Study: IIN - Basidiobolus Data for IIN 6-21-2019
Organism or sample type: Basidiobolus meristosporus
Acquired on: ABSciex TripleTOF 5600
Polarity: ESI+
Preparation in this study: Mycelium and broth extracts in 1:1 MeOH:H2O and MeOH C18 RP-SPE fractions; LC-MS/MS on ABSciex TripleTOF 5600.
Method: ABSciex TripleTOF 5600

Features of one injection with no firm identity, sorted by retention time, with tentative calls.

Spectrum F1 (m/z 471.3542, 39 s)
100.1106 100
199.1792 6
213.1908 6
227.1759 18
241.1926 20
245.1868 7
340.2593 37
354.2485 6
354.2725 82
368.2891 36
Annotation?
Tentative composition C24H47N4O5+.

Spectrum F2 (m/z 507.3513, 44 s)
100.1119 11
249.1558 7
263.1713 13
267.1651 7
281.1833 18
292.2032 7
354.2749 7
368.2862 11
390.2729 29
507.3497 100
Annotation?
Likely formula C25H48N4O5 ([M+Na]+, ion C25H48N4NaO5+). This ion alone may not settle the call.
Peaks: 100.1119 C6H14N+; 249.1558 C9H21N4O4+; 263.1713 C10H23N4O4+; 281.1833 C13H26N2NaO3+; 292.2032 C18H28O3+•; 354.2749 C19H36N3O3+; 390.2729 C20H37N3NaO3+; 507.3497 C25H48N4NaO5+ precursor

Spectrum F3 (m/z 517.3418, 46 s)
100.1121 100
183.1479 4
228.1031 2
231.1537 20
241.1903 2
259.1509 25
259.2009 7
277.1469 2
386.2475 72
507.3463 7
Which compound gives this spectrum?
Likely formula C25H48N4O5S ([M+H]+, ion C25H49N4O5S+). Likely class: Carboxylic acids and derivatives.
Structure candidates for C25H48N4O5S [M+H]+, most likely first: CNC(CC(C)C)C(=O)NC(CCSC)C(=O)N(C)C(CC(C)C)C(=O)NC(CC(C)C)C(=O)O (0.21); something else (0.79)
Peaks: 100.1121 C6H14N+; 259.1509 C17H23S+; 259.2009 C13H27N2O3+; 386.2475 C19H36N3O3S+

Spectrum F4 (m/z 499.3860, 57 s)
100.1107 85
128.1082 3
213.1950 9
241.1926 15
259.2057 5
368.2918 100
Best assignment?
Likely formula C26H50N4O5 ([M+H]+, ion C26H51N4O5+).

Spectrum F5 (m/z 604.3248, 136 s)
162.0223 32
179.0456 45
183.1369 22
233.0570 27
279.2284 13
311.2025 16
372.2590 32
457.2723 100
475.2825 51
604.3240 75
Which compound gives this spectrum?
Likely formula C28H49N3O9S ([M+H]+, ion C28H50N3O9S+). Likely class: Carboxylic acids and derivatives.
Peaks: 162.0223 C5H8NO3S+; 179.0456 C8H7N2O3+; 279.2284 C13H31N2O4+; 311.2025 C16H29N3OS+•; 372.2590 C23H36N2S+•; 457.2723 C23H41N2O5S+; 475.2825 C23H43N2O6S+; 604.3240 C28H50N3O9S+ precursor

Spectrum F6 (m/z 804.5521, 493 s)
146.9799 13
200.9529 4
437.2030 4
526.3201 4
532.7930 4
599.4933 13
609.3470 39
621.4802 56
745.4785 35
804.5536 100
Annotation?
Tentative composition C44H80NNaO8P+. Likely class: Glycerophospholipids.
Peaks: 745.4785 C41H71NaO8P+; 804.5536 C44H80NNaO8P+ precursor

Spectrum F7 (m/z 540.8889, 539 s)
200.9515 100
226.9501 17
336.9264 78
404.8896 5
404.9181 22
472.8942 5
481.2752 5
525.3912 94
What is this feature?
Reads as inorganic or metal-containing ion.

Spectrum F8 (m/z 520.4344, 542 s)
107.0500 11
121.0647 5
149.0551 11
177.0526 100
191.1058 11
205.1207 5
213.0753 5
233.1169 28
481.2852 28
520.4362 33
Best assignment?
Likely formula C32H54O4 ([M+NH4]+, ion C32H58NO4+). Much of the strong signal is not assigned to this ion.

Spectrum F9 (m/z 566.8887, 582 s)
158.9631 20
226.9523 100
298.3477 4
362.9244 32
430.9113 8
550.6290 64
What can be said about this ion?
Reads as inorganic or metal-containing ion.

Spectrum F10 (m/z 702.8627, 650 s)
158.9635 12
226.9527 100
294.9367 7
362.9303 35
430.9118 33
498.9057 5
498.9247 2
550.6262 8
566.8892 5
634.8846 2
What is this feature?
Probably not a sample metabolite as such: salt cluster ion, C10H6O16F6Na9+.

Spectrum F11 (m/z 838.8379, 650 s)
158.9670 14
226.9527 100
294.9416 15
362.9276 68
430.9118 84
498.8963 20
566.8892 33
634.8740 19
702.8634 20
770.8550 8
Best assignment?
Probably not a sample metabolite as such: salt cluster ion, C12H8O20F6Na11+.
